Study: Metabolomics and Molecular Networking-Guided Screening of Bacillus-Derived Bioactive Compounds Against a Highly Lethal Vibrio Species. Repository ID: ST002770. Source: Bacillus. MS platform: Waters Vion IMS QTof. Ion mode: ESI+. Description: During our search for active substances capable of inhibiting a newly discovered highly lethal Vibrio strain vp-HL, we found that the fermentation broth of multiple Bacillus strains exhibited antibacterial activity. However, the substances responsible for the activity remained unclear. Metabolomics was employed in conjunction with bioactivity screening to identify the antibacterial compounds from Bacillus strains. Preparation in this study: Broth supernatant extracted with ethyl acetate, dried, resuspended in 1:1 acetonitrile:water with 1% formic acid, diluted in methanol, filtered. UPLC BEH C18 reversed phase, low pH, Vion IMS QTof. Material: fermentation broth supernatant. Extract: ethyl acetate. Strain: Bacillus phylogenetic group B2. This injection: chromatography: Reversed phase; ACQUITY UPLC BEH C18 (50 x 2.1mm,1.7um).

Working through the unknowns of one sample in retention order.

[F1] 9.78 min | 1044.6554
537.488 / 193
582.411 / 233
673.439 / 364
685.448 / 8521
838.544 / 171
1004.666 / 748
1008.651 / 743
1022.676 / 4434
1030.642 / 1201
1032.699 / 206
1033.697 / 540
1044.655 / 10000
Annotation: Likely Surfactin B, CC(C)CCCCCCCCC1CC(=O)NC(CCC(=O)O)C(=O)NC(CC(C)C)C(=O)NC(CC(C)C)C(=O)NC(C(C)C)C(=O)NC(CC(=O)O)C(=O)NC(CC(C)C)C(=O)NC(CC(C)C)C(=O)O1 or a close isomer (C52H91N7O13, [M+Na]+).

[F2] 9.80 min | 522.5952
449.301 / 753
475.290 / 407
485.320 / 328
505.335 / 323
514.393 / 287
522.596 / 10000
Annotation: Best ion formula, uncertain: C36H76N+. A better scan would help confirm this.

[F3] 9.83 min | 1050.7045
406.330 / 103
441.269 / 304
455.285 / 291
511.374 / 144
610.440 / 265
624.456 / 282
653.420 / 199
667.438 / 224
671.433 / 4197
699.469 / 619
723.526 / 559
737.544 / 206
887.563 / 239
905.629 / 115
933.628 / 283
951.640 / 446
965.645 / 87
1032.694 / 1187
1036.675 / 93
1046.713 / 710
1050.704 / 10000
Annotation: Losses from the precursor: H2O to 1032.694. [M+H]+ of C54H95N7O13; a weak lead is CCCC1NC(=O)C(CCC(=O)O)NC(=O)CC(CCCCCCCCCCCC(C)C)OC(=O)C(C(C)C)NC(=O)C(CC(C)C)NC(=O)C(CC(=O)O)NC(=O)C(CC(C)C)NC(=O)C(CC(C)C)NC1=O or something close to it.

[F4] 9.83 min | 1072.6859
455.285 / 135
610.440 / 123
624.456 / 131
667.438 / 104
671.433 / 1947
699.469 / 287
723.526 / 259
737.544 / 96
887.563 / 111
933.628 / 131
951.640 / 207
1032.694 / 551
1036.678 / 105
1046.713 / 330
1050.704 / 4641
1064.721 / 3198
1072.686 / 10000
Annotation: Composition C54H95N7NaO13+; not identified further. Another ion of the same compound would help confirm this.

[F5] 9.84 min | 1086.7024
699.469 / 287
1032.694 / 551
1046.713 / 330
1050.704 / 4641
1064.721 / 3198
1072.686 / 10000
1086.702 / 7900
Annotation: Best ion formula, uncertain: C55H97N7NaO13+. Another ion of the same compound would help confirm this.

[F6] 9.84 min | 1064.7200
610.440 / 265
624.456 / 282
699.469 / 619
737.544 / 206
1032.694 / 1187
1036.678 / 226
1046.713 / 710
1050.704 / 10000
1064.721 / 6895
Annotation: Losses from the precursor: CH4O to 1032.694. Best ion formula, uncertain: C55H98N7O13+. A better scan would help confirm this.

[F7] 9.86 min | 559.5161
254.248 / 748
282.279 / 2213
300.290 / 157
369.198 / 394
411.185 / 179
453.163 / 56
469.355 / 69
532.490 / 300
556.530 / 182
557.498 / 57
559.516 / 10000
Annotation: Best ion formula, uncertain: C34H68N2NaO2+. Another ion of the same compound would help confirm this.

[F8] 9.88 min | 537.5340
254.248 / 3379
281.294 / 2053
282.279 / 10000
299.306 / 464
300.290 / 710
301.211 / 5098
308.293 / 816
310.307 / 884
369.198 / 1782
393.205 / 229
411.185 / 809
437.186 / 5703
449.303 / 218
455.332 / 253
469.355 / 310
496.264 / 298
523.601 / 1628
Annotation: Ion C34H69N2O2+, likely [M+H]+ of C34H68N2O2; structure open. A better scan would help confirm this.
Structure candidates for C34H68N2O2 [M+H]+, most likely first: N-[2-(hexadecanoylamino)ethyl]hexadecanamide, CCCCCCCCCCCCCCCC(=O)NCCNC(=O)CCCCCCCCCCCCCCC: 0.33; CCCCCCCCCCCCCC(=O)N(CC)CCN(CC)C(=O)CCCCCCCCCCCCC: 0.03; not listed: 0.64

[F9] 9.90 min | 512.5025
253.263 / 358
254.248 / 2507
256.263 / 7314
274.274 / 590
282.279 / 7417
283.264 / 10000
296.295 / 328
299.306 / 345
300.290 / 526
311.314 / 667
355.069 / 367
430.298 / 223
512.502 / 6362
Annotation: Best ion formula, uncertain: C32H66NO3+.

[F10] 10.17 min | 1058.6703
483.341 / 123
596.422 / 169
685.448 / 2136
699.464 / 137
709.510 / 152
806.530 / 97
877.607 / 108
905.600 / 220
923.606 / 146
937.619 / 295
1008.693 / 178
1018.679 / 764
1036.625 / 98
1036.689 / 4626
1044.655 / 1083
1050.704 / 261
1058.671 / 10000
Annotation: Best ion formula, uncertain: C53H93N7NaO13+.

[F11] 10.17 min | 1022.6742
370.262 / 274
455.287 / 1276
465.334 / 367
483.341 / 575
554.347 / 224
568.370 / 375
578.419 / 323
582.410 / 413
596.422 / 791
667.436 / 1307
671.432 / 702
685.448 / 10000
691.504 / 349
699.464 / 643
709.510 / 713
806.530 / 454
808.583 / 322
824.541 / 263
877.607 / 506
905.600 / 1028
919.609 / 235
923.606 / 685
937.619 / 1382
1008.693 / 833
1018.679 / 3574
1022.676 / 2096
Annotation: Likely Surfactin B, CC(C)CCCCCCCCC1CC(=O)NC(CCC(=O)O)C(=O)NC(CC(C)C)C(=O)NC(CC(C)C)C(=O)NC(C(C)C)C(=O)NC(CC(=O)O)C(=O)NC(CC(C)C)C(=O)NC(CC(C)C)C(=O)O1 or a close isomer (C52H91N7O13, [M+H]+).
